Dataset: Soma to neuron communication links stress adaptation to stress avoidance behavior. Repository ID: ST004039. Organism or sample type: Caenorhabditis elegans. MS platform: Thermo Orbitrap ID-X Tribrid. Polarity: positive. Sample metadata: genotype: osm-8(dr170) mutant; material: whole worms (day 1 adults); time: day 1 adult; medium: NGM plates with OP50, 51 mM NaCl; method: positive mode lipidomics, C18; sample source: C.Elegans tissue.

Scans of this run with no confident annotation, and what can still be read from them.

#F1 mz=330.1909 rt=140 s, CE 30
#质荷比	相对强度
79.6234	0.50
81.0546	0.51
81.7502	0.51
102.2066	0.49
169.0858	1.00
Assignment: Ion formula probably C16H28NO6+. A better scan would help confirm this. The spectrum may be mixed.

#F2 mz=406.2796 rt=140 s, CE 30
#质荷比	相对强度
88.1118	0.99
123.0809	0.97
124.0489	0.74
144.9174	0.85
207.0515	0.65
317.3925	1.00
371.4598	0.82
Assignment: Ion formula probably C20H40NO7+. A better scan would help confirm this. Much of the strong signal is not assigned to this ion. The spectrum may be mixed.

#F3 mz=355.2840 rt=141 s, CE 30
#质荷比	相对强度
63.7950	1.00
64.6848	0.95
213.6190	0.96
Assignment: Ion formula probably C21H39O4+. A better scan would help confirm this. Much of the strong signal is not assigned to this ion. The spectrum may be mixed.

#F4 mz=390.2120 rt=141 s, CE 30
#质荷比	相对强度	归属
88.1117	1.00
101.0357	0.41
115.0759	0.47	C6H11O2+
149.0231	0.88	C8H5O3+
175.1617	0.50
272.8344	0.50
Assignment: Ion formula probably C18H32NO8+. A better scan would help confirm this. (p = 0.80) The spectrum may be mixed.

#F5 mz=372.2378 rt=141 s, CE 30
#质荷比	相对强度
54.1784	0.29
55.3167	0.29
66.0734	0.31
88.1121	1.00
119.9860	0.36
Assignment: Ion formula probably C19H34NO6+. Another ion of the same compound would help confirm this. Much of the strong signal is not assigned to this ion. The spectrum may be mixed.

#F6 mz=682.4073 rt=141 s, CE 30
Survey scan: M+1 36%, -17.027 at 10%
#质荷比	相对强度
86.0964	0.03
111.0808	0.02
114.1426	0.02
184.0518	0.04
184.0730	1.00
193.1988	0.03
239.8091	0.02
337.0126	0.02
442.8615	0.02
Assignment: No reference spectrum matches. Tentative formulas, best first: C36H61NO9P+ (66% of fragment height).

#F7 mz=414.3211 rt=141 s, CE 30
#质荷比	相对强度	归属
88.1119	0.23	C5H14N+
119.0852	1.00	C9H11+
170.9180	0.10
250.1026	0.12
Assignment: Ion formula probably C23H44NO5+. (p = 0.85) The spectrum may be mixed.

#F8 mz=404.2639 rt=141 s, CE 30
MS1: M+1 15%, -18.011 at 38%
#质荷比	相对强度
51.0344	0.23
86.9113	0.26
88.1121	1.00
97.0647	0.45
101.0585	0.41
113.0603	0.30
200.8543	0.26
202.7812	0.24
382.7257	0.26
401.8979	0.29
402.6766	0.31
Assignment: Ion formula probably C20H38NO7+. A better scan would help confirm this.

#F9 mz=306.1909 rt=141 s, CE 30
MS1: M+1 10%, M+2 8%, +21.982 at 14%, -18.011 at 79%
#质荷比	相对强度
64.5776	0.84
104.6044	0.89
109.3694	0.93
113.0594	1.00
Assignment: The ion is C14H28NO6+. A better scan would help confirm this. Much of the strong signal is not assigned to this ion.

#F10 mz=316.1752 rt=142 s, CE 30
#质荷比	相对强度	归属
65.0004	0.43
102.0912	1.00	C5H12NO+
111.0435	0.74	C6H7O2+
113.0598	0.47	C6H9O2+
123.1167	0.69	C9H15+
160.1400	0.48
216.1225	0.83	C10H18NO4+
239.1283	0.38	C13H19O4+
Assignment: Ion formula probably C15H26NO6+. (p = 0.81) The spectrum may be mixed.

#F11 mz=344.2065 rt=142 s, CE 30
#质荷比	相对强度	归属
88.1122	1.00	C5H14N+
88.1928	0.28
95.0872	0.33
99.5300	0.30
Assignment: Ion formula probably C17H30NO6+. Another ion of the same compound would help confirm this. (p = 0.67) The spectrum may be mixed.

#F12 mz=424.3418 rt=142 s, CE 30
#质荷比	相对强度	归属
63.9195	0.21
85.0283	0.86	C4H5O2+
123.0796	0.19	C8H11O+
132.8298	0.21
424.3418	1.00	C25H46NO4+ (precursor)
Assignment: Ion formula probably C25H46NO4+. Likely class: Fatty Acyls. (p = 0.72) The spectrum may be mixed.

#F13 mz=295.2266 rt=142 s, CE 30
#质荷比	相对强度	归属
109.1011	0.54	C8H13+
111.0796	0.37	C7H11O+
123.0801	0.69	C8H11O+
123.1166	1.00	C9H15+
162.1929	0.37
178.1715	0.41
219.1362	0.41
295.2281	0.57	C18H31O3+ (precursor)
Assignment: Ion formula probably C18H31O3+. (p = 0.65) The spectrum may be mixed.
Structure candidates for C18H30O3 [M+H]+, most likely first: CC(=O)OCCC(=O)C1(C)CCC2C(C)(C)CCCC21C 10%; other 90%

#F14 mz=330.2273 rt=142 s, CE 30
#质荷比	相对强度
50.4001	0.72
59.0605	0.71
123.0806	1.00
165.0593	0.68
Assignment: Ion formula probably C17H32NO5+. Much of the strong signal is not assigned to this ion. The spectrum may be mixed.

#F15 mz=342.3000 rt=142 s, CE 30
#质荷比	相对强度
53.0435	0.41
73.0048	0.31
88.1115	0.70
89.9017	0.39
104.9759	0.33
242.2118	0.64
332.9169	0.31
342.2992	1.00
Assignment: Ion formula probably C20H40NO3+. The spectrum may be mixed.

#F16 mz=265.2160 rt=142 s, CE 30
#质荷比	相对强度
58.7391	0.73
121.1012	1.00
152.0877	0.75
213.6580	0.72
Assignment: Ion formula probably C17H29O2+. Another ion of the same compound would help confirm this. Much of the strong signal is not assigned to this ion. The spectrum may be mixed.

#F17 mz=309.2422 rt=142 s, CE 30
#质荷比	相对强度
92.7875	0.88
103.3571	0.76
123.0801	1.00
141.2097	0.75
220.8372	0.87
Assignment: Ion formula probably C19H33O3+. A better scan would help confirm this. Much of the strong signal is not assigned to this ion. The spectrum may be mixed.

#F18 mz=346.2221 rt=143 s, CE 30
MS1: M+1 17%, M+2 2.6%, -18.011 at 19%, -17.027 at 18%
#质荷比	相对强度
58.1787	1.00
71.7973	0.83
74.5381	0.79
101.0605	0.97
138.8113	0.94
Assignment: Ion formula probably C17H32NO6+. A better scan would help confirm this. Much of the strong signal is not assigned to this ion.

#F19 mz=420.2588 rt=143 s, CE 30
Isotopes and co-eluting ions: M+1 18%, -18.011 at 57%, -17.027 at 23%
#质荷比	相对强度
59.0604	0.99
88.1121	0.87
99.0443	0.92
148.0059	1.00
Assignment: Ion formula probably C20H38NO8+. A better scan would help confirm this. Much of the strong signal is not assigned to this ion.

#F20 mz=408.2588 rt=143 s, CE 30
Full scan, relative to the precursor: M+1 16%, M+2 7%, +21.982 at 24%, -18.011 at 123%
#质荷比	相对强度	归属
92.9795	0.50
101.0592	1.00	C5H9O2+
115.0745	0.76	C6H11O2+
128.0090	0.61
Assignment: Ion formula probably C19H38NO8+. A better scan would help confirm this. (p = 0.83)

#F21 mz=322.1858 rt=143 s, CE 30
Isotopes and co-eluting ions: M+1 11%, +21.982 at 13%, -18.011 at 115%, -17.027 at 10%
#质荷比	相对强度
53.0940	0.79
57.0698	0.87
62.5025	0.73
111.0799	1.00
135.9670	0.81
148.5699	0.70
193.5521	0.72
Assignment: Ion formula probably C14H28NO7+. Another ion of the same compound would help confirm this. Much of the strong signal is not assigned to this ion.

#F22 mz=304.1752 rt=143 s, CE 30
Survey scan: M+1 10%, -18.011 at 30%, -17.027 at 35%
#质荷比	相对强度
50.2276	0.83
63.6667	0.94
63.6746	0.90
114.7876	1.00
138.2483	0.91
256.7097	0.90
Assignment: Ion formula probably C14H26NO6+. A better scan would help confirm this. Much of the strong signal is not assigned to this ion.
